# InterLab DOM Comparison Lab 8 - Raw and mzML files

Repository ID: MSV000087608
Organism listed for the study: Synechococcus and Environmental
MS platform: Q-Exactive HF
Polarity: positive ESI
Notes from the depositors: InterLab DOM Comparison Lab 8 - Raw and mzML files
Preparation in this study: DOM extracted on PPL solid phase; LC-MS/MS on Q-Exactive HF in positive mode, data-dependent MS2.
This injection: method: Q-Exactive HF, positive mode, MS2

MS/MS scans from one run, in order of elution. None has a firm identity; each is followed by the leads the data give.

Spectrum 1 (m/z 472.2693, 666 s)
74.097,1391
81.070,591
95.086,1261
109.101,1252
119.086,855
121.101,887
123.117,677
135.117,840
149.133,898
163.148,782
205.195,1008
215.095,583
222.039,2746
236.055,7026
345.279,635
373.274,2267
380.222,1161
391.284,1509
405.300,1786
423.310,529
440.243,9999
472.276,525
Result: C27H38NO6+; most likely C27H37NO6 as [M+H]+. No structure assigned.
Assigned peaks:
440.243 = C26H34NO5+ (loss of CH4O)
380.222 = C24H30NO3+ (loss of C3H8O3)
373.274 = C24H37O3+ (loss of C3HNO3)
236.055 = C11H10NO5+
222.039 = C10H8NO5+
205.195 = C15H25+
163.148 = C12H19+
149.133 = C11H17+
135.117 = C10H15+
123.117 = C9H15+
121.101 = C9H13+
119.086 = C9H11+
109.101 = C8H13+
95.086 = C7H11+
81.070 = C6H9+
74.097 = C4H12N+

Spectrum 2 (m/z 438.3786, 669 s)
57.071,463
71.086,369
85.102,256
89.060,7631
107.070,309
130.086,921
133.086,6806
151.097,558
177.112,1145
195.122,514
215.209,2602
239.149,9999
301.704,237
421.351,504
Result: C23H52NO6+; most likely C23H48O6 as [M+NH4]+. No structure assigned.
Ranked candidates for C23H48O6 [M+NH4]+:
2-[2-[2-[2-(2-tridecoxyethoxy)ethoxy]ethoxy]ethoxy]ethanol, CCCCCCCCCCCCCOCCOCCOCCOCCOCCO (0.20)
CCCCCCCCCCCC(C)OCCOCCOCCOCCOCCO (in silico) (0.11)
something else (0.69)
Assigned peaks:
239.149 = C10H23O6+
195.122 = C8H19O5+
151.097 = C6H15O4+
57.071 = C4H9+

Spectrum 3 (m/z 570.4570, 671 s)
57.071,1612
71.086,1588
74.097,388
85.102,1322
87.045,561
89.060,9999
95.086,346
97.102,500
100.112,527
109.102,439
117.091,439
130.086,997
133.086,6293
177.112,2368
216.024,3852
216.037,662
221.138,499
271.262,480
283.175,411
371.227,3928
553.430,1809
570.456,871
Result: [M+NH4]+ of C29H60O9; a weak lead is CCCCCCCCCCCCCOCCOCCOCCOCCOCCOCCOCCOCCO or something close to it. Likely class: Organooxygen compounds.
Ranked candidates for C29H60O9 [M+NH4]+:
CCCCCCCCCCCCCOCCOCCOCCOCCOCCOCCOCCOCCO (0.50)
CC(C)CCCCCCCCCCOCCOCCOCCOCCOCCOCCOCCOCCO (0.05)
CCCCCCCCCCCC(C)OCCOCCOCCOCCOCCOCCOCCOCCO (0.04)
something else (0.41)
Assigned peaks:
570.456 = precursor
221.138 = C10H21O5+
177.112 = C8H17O4+
133.086 = C6H13O3+
117.091 = C6H13O2+
109.102 = C8H13+
97.102 = C7H13+
89.060 = C4H9O2+
87.045 = C4H7O2+
85.102 = C6H13+
71.086 = C5H11+
57.071 = C4H9+

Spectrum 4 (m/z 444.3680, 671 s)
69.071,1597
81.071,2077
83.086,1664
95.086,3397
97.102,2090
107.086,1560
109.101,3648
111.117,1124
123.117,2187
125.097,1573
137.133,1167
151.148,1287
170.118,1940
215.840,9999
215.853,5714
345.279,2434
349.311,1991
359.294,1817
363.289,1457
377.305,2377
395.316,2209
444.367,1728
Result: C25H50NO5+; most likely C25H46O5 as [M+NH4]+. No structure assigned. This scan alone may not settle the call.
Assigned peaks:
444.367 = precursor
395.316 = C24H43O4+ (loss of CH7NO)
377.305 = C24H41O3+ (loss of CH9NO2)
349.311 = C23H41O2+ (loss of C2H9NO3)
345.279 = C23H37O2+ (loss of C2H13NO3)
170.118 = C9H16NO2+
151.148 = C11H19+
137.133 = C10H17+
125.097 = C8H13O+
123.117 = C9H15+
111.117 = C8H15+
109.101 = C8H13+
107.086 = C8H11+
97.102 = C7H13+
95.086 = C7H11+
83.086 = C6H11+
81.071 = C6H9+
69.071 = C5H9+

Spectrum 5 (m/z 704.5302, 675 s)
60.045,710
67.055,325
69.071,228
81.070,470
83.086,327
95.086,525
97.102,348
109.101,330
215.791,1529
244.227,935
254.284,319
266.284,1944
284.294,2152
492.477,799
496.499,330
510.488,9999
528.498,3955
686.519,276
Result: [M+H]+ of C38H73NO10; a weak lead is Alpha-Galactouronosylceramide II, CCCCCCCCCCCCCCCC(O)C(COC1OC(C(=O)O)C(O)C(O)C1O)NC(=O)C(O)CCCCCCCCCCCC or something close to it. Likely class: Sphingolipids.
Ranked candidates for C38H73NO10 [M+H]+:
Alpha-Galactouronosylceramide II, CCCCCCCCCCCCCCCC(O)C(COC1OC(C(=O)O)C(O)C(O)C1O)NC(=O)C(O)CCCCCCCCCCCC (0.69)
something else (0.31)
Assigned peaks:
528.498 = C32H66NO4+
510.488 = C32H64NO3+
284.294 = C18H38NO+
266.284 = C18H36N+
244.227 = C14H30NO2+
95.086 = C7H11+
81.070 = C6H9+
60.045 = C2H6NO+

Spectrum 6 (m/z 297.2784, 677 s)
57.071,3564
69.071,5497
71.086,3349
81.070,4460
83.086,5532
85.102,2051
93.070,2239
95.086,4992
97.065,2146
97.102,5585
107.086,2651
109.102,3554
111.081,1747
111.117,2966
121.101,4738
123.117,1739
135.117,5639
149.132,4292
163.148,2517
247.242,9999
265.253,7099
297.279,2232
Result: C19H37O2+; most likely C19H36O2 as [M+H]+. No structure assigned.
Assigned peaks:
297.279 = precursor
265.253 = C18H33O+ (loss of CH4O)
247.242 = C18H31+ (loss of CH6O2)
163.148 = C12H19+
149.132 = C11H17+
135.117 = C10H15+
123.117 = C9H15+
121.101 = C9H13+
111.117 = C8H15+
111.081 = C7H11O+
109.102 = C8H13+
107.086 = C8H11+
97.102 = C7H13+
97.065 = C6H9O+
95.086 = C7H11+
93.070 = C7H9+
85.102 = C6H13+
83.086 = C6H11+
81.070 = C6H9+
71.086 = C5H11+
69.071 = C5H9+
57.071 = C4H9+

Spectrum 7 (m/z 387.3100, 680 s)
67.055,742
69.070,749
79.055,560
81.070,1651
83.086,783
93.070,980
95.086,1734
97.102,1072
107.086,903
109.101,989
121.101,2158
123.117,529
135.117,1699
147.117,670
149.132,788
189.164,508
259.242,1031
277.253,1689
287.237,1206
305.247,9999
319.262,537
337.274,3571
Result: C22H43O5+; most likely C22H42O5 as [M+H]+. No structure assigned.
Assigned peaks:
337.274 = C21H37O3+ (loss of CH6O2)
287.237 = C20H31O+
277.253 = C19H33O+
259.242 = C19H31+
189.164 = C14H21+
149.132 = C11H17+
147.117 = C11H15+
135.117 = C10H15+
123.117 = C9H15+
121.101 = C9H13+
109.101 = C8H13+
107.086 = C8H11+
97.102 = C7H13+
95.086 = C7H11+
93.070 = C7H9+
83.086 = C6H11+
81.070 = C6H9+
79.055 = C6H7+
69.070 = C5H9+
67.055 = C5H7+

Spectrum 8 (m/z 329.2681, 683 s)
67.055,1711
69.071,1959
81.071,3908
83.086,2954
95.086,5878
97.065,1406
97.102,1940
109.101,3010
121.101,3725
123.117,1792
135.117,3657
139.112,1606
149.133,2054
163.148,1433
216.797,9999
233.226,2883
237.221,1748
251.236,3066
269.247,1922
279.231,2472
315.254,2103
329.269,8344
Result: C19H37O4+; most likely C19H36O4 as [M+H]+. No structure assigned. Likely class: Fatty Acyls.
Assigned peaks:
329.269 = precursor
315.254 = C18H35O4+ (loss of CH2)
279.231 = C18H31O2+ (loss of CH6O2)
269.247 = C17H33O2+ (loss of C2H4O2)
237.221 = C16H29O+ (loss of C3H8O3)
233.226 = C17H29+ (loss of C2H8O4)
163.148 = C12H19+
149.133 = C11H17+
139.112 = C9H15O+
135.117 = C10H15+
123.117 = C9H15+
121.101 = C9H13+
109.101 = C8H13+
97.102 = C7H13+
97.065 = C6H9O+
95.086 = C7H11+
83.086 = C6H11+
81.071 = C6H9+
69.071 = C5H9+
67.055 = C5H7+

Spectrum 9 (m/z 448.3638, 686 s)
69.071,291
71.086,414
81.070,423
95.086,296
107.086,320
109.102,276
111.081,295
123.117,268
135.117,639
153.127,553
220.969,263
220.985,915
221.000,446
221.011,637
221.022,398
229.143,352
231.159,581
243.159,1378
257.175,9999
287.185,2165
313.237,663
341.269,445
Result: Fragments with one fitting formula: 153.127 C10H17O+, 135.117 C10H15+. Candidate ion formulas, none certain: C24H50NO6+ (score 0.18, explains 38%). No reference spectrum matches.

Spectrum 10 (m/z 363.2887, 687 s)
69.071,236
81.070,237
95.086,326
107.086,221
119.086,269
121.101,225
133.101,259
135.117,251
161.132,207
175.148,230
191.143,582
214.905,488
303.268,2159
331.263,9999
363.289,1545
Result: C23H39O3+; most likely C23H38O3 as [M+H]+. No structure assigned.

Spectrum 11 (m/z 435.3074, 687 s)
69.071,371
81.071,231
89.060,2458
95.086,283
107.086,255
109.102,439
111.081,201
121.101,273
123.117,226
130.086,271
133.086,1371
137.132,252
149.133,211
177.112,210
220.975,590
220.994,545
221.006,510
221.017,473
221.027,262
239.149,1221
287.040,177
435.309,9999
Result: C24H44NaO5+; most likely C24H44O5 as [M+Na]+. No structure assigned. Another ion of the same compound would help confirm this.
Assigned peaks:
435.309 = precursor
149.133 = C11H17+
137.132 = C10H17+
123.117 = C9H15+
121.101 = C9H13+
111.081 = C7H11O+
109.102 = C8H13+
107.086 = C8H11+
95.086 = C7H11+
81.071 = C6H9+
69.071 = C5H9+

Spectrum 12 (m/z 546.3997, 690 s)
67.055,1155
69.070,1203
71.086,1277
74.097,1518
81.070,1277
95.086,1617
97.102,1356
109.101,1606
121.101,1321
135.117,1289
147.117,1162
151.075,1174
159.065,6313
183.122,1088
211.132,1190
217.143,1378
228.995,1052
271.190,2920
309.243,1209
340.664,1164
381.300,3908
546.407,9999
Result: Candidate ion formulas, none certain: C29H56NO8+ (score 0.78, explains 83%). Assuming C29H56NO8+: assigned ions: 381.300 C23H41O4+, 309.243 C19H33O3+, 271.190 C15H27O4+, 217.143 C11H21O4+, 211.132 C12H19O3+, 159.065 C7H11O4+, 151.075 C9H11O2+, 147.117 C11H15+, 135.117 C10H15+, 121.101 C9H13+, 109.101 C8H13+, 97.102 C7H13+, 95.086 C7H11+, 81.070 C6H9+, 71.086 C5H11+, 69.070 C5H9+, 67.055 C5H7+. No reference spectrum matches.

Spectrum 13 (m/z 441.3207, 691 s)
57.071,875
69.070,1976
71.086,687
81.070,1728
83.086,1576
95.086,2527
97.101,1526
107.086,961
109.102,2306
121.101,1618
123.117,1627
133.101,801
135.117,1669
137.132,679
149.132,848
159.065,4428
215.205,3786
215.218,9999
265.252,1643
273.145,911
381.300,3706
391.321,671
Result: Ion formula probably C25H45O6+.
Assigned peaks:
381.300 = C23H41O4+ (loss of C2H4O2)
265.252 = C18H33O+
159.065 = C7H11O4+
149.132 = C11H17+
137.132 = C10H17+
135.117 = C10H15+
133.101 = C10H13+
123.117 = C9H15+
121.101 = C9H13+
109.102 = C8H13+
107.086 = C8H11+
97.101 = C7H13+
95.086 = C7H11+
83.086 = C6H11+
81.070 = C6H9+
71.086 = C5H11+
69.070 = C5H9+
57.071 = C4H9+

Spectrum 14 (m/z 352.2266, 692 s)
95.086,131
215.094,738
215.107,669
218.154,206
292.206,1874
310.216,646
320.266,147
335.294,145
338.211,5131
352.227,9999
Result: C23H30NO2+; most likely C23H29NO2 as [M+H]+. No structure assigned.
Assigned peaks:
352.227 = precursor
338.211 = C22H28NO2+ (loss of CH2)
310.216 = C21H28NO+ (loss of C2H2O)
292.206 = C21H26N+ (loss of C2H4O2)
218.154 = C14H20NO+
215.107 = C14H15O2+
215.094 = C13H13NO2+•

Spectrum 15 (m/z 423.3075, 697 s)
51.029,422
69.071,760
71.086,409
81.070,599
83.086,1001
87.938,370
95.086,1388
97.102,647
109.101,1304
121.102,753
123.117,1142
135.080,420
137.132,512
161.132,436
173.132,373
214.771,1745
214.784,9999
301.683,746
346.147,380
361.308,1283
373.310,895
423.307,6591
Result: Fragments with one fitting formula: 123.117 C9H15+, 121.102 C9H13+, 109.101 C8H13+, 97.102 C7H13+, 95.086 C7H11+, 83.086 C6H11+, 81.070 C6H9+, 69.071 C5H9+. No formula scored well. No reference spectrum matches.
